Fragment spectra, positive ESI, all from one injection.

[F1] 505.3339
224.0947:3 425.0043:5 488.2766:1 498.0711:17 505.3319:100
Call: Ion formula C24H50NaO9+; adduct and structure open. Another ion of the same compound would help confirm this. Eluted at 315 s.

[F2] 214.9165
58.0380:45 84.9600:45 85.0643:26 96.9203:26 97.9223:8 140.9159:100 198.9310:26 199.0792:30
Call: Reads as inorganic or metal-containing ion. A better scan would help confirm this. Confidence 0.75. Eluted at 321 s.

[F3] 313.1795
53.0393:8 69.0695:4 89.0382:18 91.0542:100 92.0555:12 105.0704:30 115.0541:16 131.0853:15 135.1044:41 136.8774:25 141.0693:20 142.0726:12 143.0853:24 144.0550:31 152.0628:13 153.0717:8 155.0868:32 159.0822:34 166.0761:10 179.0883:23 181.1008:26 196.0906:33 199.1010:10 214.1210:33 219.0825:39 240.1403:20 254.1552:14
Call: Likely formula C20H24O3 ([M+H]+, ion C20H25O3+). Much of the strong signal is not assigned to this ion. Eluted at 318 s.

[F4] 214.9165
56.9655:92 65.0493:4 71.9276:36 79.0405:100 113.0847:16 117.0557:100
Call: Best ion formula, uncertain: C3H2Cl2N2O3P+. A better scan would help confirm this. Much of the strong signal is not assigned to this ion. Eluted at 317 s.

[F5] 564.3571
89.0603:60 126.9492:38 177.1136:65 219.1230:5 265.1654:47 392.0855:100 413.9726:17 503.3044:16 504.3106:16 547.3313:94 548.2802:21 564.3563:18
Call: Best ion formula, uncertain: C24H54NO13+. Confidence 0.79. Eluted at 317 s.
Peaks:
  89.0603 C4H9O2+
  177.1136 C11H15NO+•
  219.1230 C10H19O5+
  265.1654 C12H25O6+
  503.3044 C22H47O12+ (C2H7NO lost)
  547.3313 C24H51O13+ (NH3 lost)
  564.3563 C24H54NO13+ precursor

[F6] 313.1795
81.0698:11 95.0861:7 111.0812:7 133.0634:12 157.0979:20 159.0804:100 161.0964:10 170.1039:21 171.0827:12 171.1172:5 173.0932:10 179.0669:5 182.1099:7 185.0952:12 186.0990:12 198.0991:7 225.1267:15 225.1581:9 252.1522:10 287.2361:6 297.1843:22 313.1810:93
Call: Likely formula C20H24O3 ([M+H]+, ion C20H25O3+). Confidence 0.71. Eluted at 320 s.
Peaks:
  81.0698 C6H9+
  95.0861 C7H11+
  111.0812 C7H11O+
  159.0804 C11H11O+
  161.0964 C11H13O+
  171.1172 C13H15+
  185.0952 C13H13O+
  225.1267 C16H17O+ (C4H8O2 lost)
  313.1810 C20H25O3+ precursor
Chance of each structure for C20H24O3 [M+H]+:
  CC12CCC3c4ccc(O)cc4CCC3C1C=CC21OCCO1 (0.14)
  CC12CCC3c4ccc(O)cc4CCC3C1CC1CC(=O)OC12 (0.13)
  COc1ccc2c(c1)CCC1C2CCC2(C)C(=O)CCC12C=O (0.08)
  none of these (0.65)

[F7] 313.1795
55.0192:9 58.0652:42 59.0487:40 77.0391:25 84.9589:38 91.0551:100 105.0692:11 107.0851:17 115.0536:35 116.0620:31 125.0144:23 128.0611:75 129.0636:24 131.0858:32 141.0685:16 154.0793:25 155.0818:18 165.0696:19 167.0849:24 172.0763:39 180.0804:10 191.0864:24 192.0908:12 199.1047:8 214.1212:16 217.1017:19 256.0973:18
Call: Best ion formula, uncertain: C20H25O3+. Confidence 0.86. Eluted at 320 s.
Peaks:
  59.0487 C3H7O+
  77.0391 C6H5+
  91.0551 C7H7+
  105.0692 C8H9+
  107.0851 C8H11+
  115.0536 C9H7+
  116.0620 C9H8+•
  128.0611 C10H8+•
  131.0858 C10H11+
  165.0696 C13H9+
  167.0849 C13H11+
  217.1017 C17H13+ (C3H12O3 lost)

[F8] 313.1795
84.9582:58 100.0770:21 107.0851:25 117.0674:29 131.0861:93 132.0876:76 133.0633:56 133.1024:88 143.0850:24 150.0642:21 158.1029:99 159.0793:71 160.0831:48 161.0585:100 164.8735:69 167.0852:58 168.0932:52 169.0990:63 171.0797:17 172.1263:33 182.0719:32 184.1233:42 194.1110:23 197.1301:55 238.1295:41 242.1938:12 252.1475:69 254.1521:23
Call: Best ion formula, uncertain: C20H25O3+. Much of the strong signal is not assigned to this ion. Eluted at 318 s.

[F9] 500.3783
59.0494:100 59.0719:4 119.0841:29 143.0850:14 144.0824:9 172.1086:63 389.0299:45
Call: Best ion formula, uncertain: C24H54NO9+. Another ion of the same compound would help confirm this. Confidence 0.79. Eluted at 320 s.
Peaks:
  59.0494 C3H7O+
  143.0850 C11H11+

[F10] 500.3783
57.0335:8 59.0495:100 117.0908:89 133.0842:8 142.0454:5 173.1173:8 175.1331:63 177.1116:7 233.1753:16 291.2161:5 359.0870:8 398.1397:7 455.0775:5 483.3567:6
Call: Likely PPG (8), CC(O)COC(C)COC(C)COC(C)COC(C)COC(C)COC(C)COC(C)CO (C24H50O9, [M+NH4]+). Class: Organooxygen compounds. Confidence 0.70. Eluted at 316 s.
Peaks:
  57.0335 C3H5O+
  59.0495 C3H7O+
  117.0908 C6H13O2+
  173.1173 C9H17O3+
  175.1331 C9H19O3+
  177.1116 C8H17O4+
  233.1753 C12H25O4+
Chance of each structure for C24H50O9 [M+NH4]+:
  PPG (8), CC(O)COC(C)COC(C)COC(C)COC(C)COC(C)COC(C)COC(C)CO (0.70)
  CC(O)COC(C)COC(C)COC(C)COCC(C)OCC(C)OCC(C)OCC(C)O (0.06)
  none of these (0.24)

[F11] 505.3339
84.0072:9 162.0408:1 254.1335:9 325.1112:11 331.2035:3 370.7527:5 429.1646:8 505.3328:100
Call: Ion formula C24H50NaO9+; adduct and structure open. Another ion of the same compound would help confirm this. Eluted at 315 s.

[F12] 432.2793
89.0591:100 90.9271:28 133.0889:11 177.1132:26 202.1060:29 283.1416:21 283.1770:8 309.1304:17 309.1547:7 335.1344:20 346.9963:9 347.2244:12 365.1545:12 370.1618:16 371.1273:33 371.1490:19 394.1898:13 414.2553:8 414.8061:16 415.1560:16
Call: Best ion formula, uncertain: C18H42NO10+. A better scan would help confirm this. Much of the strong signal is not assigned to this ion. Eluted at 320 s.

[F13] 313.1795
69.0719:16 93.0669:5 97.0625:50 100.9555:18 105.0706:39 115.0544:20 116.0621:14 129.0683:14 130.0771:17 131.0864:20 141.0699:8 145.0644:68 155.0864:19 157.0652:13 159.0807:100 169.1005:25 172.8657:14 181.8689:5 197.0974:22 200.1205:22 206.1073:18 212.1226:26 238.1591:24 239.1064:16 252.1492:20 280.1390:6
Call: Likely formula C20H24O3 ([M+H]+, ion C20H25O3+). Confidence 0.88. Eluted at 317 s.
Peaks:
  105.0706 C8H9+
  115.0544 C9H7+
  116.0621 C9H8+•
  130.0771 C10H10+•
  141.0699 C11H9+
  145.0644 C10H9O+
  157.0652 C11H9O+
  159.0807 C11H11O+
  169.1005 C13H13+
  200.1205 C14H16O+•
  239.1064 C16H15O2+ (C4H10O lost)
  252.1492 C18H20O+•
Chance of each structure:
  C#CC1(O)CCC2C3CC(O)c4cc(O)ccc4C3CCC21C as [M+H]+ (0.20)
  CC12CCC3c4ccc(O)cc4CCC3C1C=CC21OCCO1 as [M+H]+ (0.07)
  COC(=O)C1CC2C3CCc4cc(O)ccc4C3CCC2(C)C1O as [M+H-H2O]+ (0.03)
  none of these (0.70)

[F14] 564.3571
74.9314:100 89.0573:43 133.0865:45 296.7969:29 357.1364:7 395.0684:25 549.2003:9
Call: Best ion formula, uncertain: C24H54NO13+. Much of the strong signal is not assigned to this ion. Eluted at 315 s.

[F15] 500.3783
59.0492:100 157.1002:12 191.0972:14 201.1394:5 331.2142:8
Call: Best ion formula, uncertain: C24H54NO9+. Another ion of the same compound would help confirm this. Confidence 0.80. Eluted at 318 s.
Peaks:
  59.0492 C3H7O+
  157.1002 C12H13+

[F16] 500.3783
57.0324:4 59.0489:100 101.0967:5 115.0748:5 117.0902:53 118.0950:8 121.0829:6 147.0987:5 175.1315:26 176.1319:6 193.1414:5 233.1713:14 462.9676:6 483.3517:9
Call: Likely PPG (8), CC(O)COC(C)COC(C)COC(C)COC(C)COC(C)COC(C)COC(C)CO (C24H50O9, [M+NH4]+). Class: Organooxygen compounds. Confidence 0.71. Eluted at 314 s.
Peaks:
  57.0324 C3H5O+
  59.0489 C3H7O+
  101.0967 C6H13O+
  115.0748 C6H11O2+
  117.0902 C6H13O2+
  175.1315 C9H19O3+
  483.3517 C24H51O9+ (NH3 lost)
Chance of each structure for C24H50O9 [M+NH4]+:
  PPG (8), CC(O)COC(C)COC(C)COC(C)COC(C)COC(C)COC(C)COC(C)CO (0.71)
  CC(O)COC(C)COC(C)COC(C)COCC(C)OCC(C)OCC(C)OCC(C)O (0.06)
  none of these (0.23)

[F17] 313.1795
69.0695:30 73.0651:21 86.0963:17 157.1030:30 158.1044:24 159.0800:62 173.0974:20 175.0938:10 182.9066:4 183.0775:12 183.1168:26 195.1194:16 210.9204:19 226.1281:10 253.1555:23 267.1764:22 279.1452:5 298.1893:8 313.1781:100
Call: Fragments with one fitting formula: 86.0963 C5H12N+, 73.0651 C4H9O+, 69.0695 C5H9+. Possible markers: 86.0963 (leucine or isoleucine immonium). Eluted at 317 s.

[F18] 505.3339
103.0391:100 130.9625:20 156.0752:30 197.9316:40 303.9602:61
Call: Likely PPG (8), CC(O)COC(C)COC(C)COC(C)COC(C)COC(C)COC(C)COC(C)CO (C24H50O9, [M+Na]+). Another ion of the same compound would help confirm this. Confidence 0.78. Eluted at 315 s.
Peaks:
  103.0391 C4H7O3+

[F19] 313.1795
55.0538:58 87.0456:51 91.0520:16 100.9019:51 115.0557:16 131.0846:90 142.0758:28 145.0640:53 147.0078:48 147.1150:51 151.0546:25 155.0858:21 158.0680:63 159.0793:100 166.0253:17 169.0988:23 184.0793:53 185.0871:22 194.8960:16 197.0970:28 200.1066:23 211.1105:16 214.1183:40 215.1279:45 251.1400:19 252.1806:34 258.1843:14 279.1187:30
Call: Best ion formula, uncertain: C20H25O3+. Much of the strong signal is not assigned to this ion. Eluted at 316 s.

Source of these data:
MS platform: 6545 Q-TOF LC/MS
Run type: blank
Dataset: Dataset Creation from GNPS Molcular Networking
